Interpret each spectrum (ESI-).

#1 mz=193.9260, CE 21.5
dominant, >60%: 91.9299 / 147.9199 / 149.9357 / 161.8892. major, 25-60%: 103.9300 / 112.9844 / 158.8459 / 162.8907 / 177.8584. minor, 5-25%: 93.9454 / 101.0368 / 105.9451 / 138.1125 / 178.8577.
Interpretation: Reads as inorganic or metal-containing ion. The spectrum may be mixed. Observed at 31.3 min.

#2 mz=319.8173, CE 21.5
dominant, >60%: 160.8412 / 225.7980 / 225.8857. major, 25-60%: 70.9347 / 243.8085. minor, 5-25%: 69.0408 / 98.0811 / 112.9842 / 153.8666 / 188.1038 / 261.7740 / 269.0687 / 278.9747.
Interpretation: Reads as inorganic or metal-containing ion. Observed at 31.3 min.

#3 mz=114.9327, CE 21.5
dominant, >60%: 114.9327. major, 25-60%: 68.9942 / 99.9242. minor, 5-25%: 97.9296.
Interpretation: Reads as inorganic or metal-containing ion. A better scan would help confirm this. The spectrum may be mixed. Observed at 31.3 min.

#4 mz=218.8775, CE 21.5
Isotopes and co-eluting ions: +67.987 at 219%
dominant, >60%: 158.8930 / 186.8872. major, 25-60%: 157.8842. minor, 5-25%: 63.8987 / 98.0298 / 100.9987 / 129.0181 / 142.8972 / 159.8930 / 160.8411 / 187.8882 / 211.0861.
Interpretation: Reads as inorganic or metal-containing ion. Observed at 31.3 min.

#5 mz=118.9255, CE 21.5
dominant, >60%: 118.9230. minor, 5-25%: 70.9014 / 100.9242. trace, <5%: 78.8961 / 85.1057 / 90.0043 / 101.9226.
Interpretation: Reads as inorganic or metal-containing ion. A better scan would help confirm this. The spectrum may be mixed. Observed at 31.3 min.

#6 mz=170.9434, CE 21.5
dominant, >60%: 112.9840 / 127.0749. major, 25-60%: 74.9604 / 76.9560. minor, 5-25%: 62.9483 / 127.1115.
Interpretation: Reads as inorganic or metal-containing ion. The spectrum may be mixed. Observed at 31.3 min.

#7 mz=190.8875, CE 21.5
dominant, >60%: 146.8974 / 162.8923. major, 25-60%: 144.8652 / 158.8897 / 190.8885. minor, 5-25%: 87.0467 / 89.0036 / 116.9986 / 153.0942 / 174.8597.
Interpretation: Reads as inorganic or metal-containing ion. The spectrum may be mixed. Observed at 31.3 min.

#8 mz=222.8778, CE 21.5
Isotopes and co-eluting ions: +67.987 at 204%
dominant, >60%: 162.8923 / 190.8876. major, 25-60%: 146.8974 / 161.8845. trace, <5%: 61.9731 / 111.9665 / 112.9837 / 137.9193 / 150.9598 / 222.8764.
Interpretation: Reads as inorganic or metal-containing ion. Observed at 31.3 min.

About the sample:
Organism or sample type: Solanum lycopersicum
Mass spectrometer: Thermo Q Exactive Plus Orbitrap
Study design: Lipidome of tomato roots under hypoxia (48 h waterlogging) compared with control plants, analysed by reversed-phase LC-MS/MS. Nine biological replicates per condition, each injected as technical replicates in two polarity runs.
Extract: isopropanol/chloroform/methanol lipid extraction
Material: roots
Treatment: control (no waterlogging)
Strain: Moneymaker
Method: C30 reversed phase, negative mode
Dataset: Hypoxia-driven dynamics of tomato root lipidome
